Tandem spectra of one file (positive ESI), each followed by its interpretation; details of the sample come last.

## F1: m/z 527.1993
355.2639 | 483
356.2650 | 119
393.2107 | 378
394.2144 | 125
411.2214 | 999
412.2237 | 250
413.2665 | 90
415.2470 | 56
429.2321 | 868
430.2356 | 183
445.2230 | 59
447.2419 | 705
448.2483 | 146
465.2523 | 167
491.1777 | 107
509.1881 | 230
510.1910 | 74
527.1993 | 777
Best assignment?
Neutral losses: H2O to 509.1881, 2 H2O to 491.1777. Ranked ion formulas (unconfirmed): C25H37O8P2+ (92% of fragment height). The first would be C25H36O8P2 as [M+H]+. If C25H37O8P2+: main product ions: 509.1881 C25H35O7P2+, 491.1777 C25H33O6P2+, 415.2470 C25H35O5+, 355.2639 C24H35O2+. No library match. Retention 303 s.

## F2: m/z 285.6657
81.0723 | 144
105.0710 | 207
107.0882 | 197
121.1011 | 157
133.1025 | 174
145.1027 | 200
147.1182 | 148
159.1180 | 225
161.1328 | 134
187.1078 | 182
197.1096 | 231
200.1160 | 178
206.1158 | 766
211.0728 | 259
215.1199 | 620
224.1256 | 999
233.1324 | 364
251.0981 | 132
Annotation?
No formula scored well. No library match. Retention 315 s.

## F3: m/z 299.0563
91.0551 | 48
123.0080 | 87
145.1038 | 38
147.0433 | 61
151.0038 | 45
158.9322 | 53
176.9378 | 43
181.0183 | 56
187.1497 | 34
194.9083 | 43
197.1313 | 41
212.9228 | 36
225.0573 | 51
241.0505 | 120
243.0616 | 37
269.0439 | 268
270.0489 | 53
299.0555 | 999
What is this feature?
Tentative composition C16H11O6+. A better scan would help confirm this. Retention 328 s.

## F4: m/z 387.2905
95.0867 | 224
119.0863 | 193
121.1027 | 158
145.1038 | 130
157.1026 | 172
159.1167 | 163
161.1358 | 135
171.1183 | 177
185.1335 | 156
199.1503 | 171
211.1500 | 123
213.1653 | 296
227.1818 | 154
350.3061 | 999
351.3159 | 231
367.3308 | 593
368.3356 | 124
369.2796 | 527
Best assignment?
Neutral losses: H2O to 369.2796, HCl to 351.3159. Fragments with one fitting formula: 121.1027 C9H13+, 95.0867 C7H11+. No formula scored well. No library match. Retention 333 s.

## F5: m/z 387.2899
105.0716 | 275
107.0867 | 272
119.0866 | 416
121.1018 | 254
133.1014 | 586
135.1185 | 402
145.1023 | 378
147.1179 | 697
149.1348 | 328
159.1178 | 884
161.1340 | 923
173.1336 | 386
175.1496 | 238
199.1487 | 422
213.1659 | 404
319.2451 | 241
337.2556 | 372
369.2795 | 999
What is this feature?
Likely COC(=O)CCC(C)C1CCC2C3C(O)C(O)C4CC(O)CCC4(C)C3CCC12C or a close isomer (C25H42O5, [M+H-2H2O]+). Class: Steroids and steroid derivatives. Confidence 0.84. Retention 356 s.
Structure candidates, most likely first: COC(=O)CCC(C)C1CCC2C3C(O)C(O)C4CC(O)CCC4(C)C3CCC12C as [M+H-2H2O]+: 0.23; COC(=O)CCC(C)C1CCC2C3C(O)CC4(O)CC(O)CCC4(C)C3CCC12C as [M+H-2H2O]+: 0.08; COC(=O)CCC(C)C1CCC2C3CC(=O)C4CC(O)CCC4(C)C3CCC12C as [M+H-H2O]+: 0.04; not listed: 0.65
Fragment ions: 369.2795 C25H37O2+ (loss of H2O); 337.2556 C24H33O+ (loss of CH6O2); 319.2451 C24H31+ (loss of CH8O3); 213.1659 C16H21+; 199.1487 C15H19+; 175.1496 C13H19+; 173.1336 C13H17+; 161.1340 C12H17+; 159.1178 C12H15+; 149.1348 C11H17+; 147.1179 C11H15+; 145.1023 C11H13+; 135.1185 C10H15+; 133.1014 C10H13+; 121.1018 C9H13+; 119.0866 C9H11+; 107.0867 C8H11+; 105.0716 C8H9+

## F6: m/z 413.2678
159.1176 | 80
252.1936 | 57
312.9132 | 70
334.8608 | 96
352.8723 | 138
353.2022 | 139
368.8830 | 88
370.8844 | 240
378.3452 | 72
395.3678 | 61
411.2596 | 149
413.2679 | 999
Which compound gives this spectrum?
Tentative composition C24H38NaO4+. A better scan would help confirm this. Retention 366 s.

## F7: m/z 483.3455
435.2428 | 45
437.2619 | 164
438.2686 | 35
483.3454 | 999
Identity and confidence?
Tentative composition C29H48NaO4+. This ion alone may not settle the call. Retention 383 s.

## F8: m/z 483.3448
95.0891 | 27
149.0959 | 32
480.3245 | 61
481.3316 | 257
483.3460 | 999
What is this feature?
Tentative composition C29H48NaO4+. This ion alone may not settle the call. Retention 403 s.

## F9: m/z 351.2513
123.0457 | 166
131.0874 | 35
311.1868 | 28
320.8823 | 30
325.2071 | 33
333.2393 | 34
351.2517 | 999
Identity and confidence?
Tentatively the lipid FA 18:1;O2 methyl ester (C19H36O4, [M+Na]+). This ion alone may not settle the call. Confidence 0.54. Retention 411 s.
Fragment ions: 351.2517 precursor; 333.2393 C19H34NaO3+ (loss of H2O); 131.0874 C10H11+; 123.0457 C7H7O2+

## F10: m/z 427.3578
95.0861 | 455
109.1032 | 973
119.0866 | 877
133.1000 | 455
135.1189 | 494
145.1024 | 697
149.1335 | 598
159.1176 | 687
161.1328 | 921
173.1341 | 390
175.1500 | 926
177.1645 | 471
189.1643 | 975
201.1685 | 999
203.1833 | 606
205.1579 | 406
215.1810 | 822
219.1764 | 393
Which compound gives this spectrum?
Ion formula C29H47O2+; adduct and structure open. Confidence 1.00. Retention 420 s.
Fragment ions: 219.1764 C15H23O+; 215.1810 C16H23+; 189.1643 C14H21+; 177.1645 C13H21+; 175.1500 C13H19+; 173.1341 C13H17+; 161.1328 C12H17+; 159.1176 C12H15+; 149.1335 C11H17+; 145.1024 C11H13+; 135.1189 C10H15+; 119.0866 C9H11+; 109.1032 C8H13+; 95.0861 C7H11+

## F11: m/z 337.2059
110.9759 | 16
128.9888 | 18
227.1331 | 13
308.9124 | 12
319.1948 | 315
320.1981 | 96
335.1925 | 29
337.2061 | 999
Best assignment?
Ion C19H30ClN2O+, likely [M+H]+ of C19H29ClN2O; structure open. A better scan would help confirm this. Confidence 0.73. Retention 422 s.
Structure candidates for C19H29ClN2O [M+H]+, most likely first: CN1CCN(CC(c2cccc(Cl)c2)C2(O)CCCCC2)CC1: 0.37; not listed: 0.63
Fragment ions: 337.2061 precursor; 319.1948 C19H28ClN2+ (loss of H2O); 227.1331 C12H20ClN2+; 110.9759 C4ClN2+

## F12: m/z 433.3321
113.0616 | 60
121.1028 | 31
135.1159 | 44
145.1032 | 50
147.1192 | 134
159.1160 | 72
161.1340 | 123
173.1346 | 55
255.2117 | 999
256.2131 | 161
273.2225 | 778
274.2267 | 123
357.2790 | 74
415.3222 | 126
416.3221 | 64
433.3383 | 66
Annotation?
Tentatively Barbourgenin, CC1C2C(CC3C4CCC5CC(O)CCC5(C)C4CCC32C)OC12CCC(CO)CO2 or a related isomer (C27H44O4, [M+H]+). Confidence 0.50. Retention 447 s.
Fragment ions: 433.3383 precursor; 415.3222 C27H43O3+ (loss of H2O); 357.2790 C24H37O2+ (loss of C3H8O2); 273.2225 C19H29O+; 255.2117 C19H27+; 173.1346 C13H17+; 161.1340 C12H17+; 147.1192 C11H15+; 145.1032 C11H13+; 113.0616 C6H9O2+

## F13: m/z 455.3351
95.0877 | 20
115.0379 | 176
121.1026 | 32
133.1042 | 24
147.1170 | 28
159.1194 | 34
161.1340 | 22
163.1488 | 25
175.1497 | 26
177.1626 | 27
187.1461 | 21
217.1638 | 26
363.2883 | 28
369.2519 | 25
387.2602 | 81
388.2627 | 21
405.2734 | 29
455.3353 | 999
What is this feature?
Ion C24H48NaO6+, likely [M+Na]+ of C24H48O6; structure open. A better scan would help confirm this. Confidence 0.90. Retention 456 s.
Fragment ions: 455.3353 precursor; 175.1497 C13H19+; 163.1488 C12H19+; 161.1340 C12H17+; 159.1194 C12H15+; 121.1026 C9H13+; 115.0379 C3H8NaO3+; 95.0877 C7H11+

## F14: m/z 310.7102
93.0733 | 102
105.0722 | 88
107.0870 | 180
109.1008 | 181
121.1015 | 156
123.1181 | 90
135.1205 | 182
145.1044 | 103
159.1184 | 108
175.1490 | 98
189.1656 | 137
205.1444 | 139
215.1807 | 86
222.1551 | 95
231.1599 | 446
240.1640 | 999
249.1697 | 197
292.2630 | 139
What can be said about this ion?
Fragments with one fitting formula: 107.0870 C8H11+. No formula scored well. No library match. Retention 458 s.

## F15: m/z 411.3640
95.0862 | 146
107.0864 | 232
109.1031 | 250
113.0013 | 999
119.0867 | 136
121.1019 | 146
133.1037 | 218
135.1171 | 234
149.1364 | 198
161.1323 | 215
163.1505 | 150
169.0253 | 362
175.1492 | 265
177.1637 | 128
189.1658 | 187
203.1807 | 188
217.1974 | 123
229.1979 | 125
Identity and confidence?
Ion formula C29H47O+; adduct and structure open. Class: Prenol lipids. A better scan would help confirm this. Confidence 0.98. Retention 496 s.
Fragment ions: 229.1979 C17H25+; 217.1974 C16H25+; 203.1807 C15H23+; 189.1658 C14H21+; 177.1637 C13H21+; 175.1492 C13H19+; 163.1505 C12H19+; 161.1323 C12H17+; 135.1171 C10H15+; 133.1037 C10H13+; 121.1019 C9H13+; 119.0867 C9H11+; 109.1031 C8H13+; 107.0864 C8H11+; 95.0862 C7H11+

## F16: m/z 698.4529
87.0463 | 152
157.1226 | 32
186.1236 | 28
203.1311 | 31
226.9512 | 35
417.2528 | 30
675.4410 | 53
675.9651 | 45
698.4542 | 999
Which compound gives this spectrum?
Reads as siloxane background ion. A better scan would help confirm this. Confidence 0.93. Retention 571 s.

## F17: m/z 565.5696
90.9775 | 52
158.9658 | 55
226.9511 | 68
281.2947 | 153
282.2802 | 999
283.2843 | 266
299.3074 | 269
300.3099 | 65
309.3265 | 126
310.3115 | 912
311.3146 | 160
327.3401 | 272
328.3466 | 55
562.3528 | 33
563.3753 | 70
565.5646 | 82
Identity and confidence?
Likely N-[2-(hexadecanoylamino)ethyl]octadecanamide, CCCCCCCCCCCCCCCCCC(=O)NCCNC(=O)CCCCCCCCCCCCCCC or a close isomer (C36H72N2O2, [M+H]+). Class: Fatty Acyls. Confidence 0.73. Retention 611 s.
Structure candidates for C36H72N2O2 [M+H]+, most likely first: N-[2-(hexadecanoylamino)ethyl]octadecanamide, CCCCCCCCCCCCCCCCCC(=O)NCCNC(=O)CCCCCCCCCCCCCCC: 0.73; not listed: 0.27
Fragment ions: 565.5646 precursor; 327.3401 C20H43N2O+; 310.3115 C20H40NO+; 309.3265 C20H41N2+; 299.3074 C18H39N2O+; 282.2802 C18H36NO+; 281.2947 C18H37N2+

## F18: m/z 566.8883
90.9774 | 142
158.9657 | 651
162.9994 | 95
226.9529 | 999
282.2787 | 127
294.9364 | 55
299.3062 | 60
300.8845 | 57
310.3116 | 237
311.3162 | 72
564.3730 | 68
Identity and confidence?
Reads as inorganic or metal-containing ion. Confidence 0.80. Retention 646 s.

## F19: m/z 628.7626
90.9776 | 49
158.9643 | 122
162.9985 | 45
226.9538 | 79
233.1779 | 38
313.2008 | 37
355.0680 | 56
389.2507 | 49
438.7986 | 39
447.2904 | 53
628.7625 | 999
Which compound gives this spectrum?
Reads as inorganic or metal-containing ion. A better scan would help confirm this. Confidence 0.78. Retention 647 s.

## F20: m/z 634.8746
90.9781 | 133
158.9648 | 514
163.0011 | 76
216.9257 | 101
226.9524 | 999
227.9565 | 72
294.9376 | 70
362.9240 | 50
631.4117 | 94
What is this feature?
Reads as inorganic or metal-containing ion. Confidence 0.80. Retention 668 s.

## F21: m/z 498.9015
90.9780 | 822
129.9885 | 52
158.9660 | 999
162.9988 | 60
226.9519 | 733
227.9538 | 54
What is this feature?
Probably not a sample metabolite as such: salt cluster ion, C7H3O10F6Na6+. Confidence 0.96. Retention 676 s.

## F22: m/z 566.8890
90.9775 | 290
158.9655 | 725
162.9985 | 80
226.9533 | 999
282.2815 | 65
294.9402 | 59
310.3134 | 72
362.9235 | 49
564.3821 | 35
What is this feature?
Reads as inorganic or metal-containing ion. Confidence 0.80. Retention 677 s.

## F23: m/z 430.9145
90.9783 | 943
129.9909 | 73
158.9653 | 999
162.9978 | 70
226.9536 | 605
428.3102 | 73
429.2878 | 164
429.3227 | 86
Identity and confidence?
Reads as inorganic or metal-containing ion. Confidence 0.80. Retention 678 s.

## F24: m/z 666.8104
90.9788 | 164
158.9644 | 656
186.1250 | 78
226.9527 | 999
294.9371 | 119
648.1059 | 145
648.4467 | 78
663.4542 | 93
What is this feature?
Reads as inorganic or metal-containing ion. Confidence 0.80. Retention 678 s.

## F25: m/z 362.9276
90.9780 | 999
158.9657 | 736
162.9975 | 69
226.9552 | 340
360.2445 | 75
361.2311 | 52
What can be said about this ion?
Reads as inorganic or metal-containing ion. Confidence 0.80. Retention 684 s.

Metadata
Sample origin: Mus musculus
Instrument: maXis
Study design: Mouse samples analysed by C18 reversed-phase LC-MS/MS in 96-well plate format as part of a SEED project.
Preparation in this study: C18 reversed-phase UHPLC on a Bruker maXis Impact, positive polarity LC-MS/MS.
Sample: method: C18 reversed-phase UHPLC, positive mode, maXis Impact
Dataset: SEED - select analysis files
Keywords: SEED
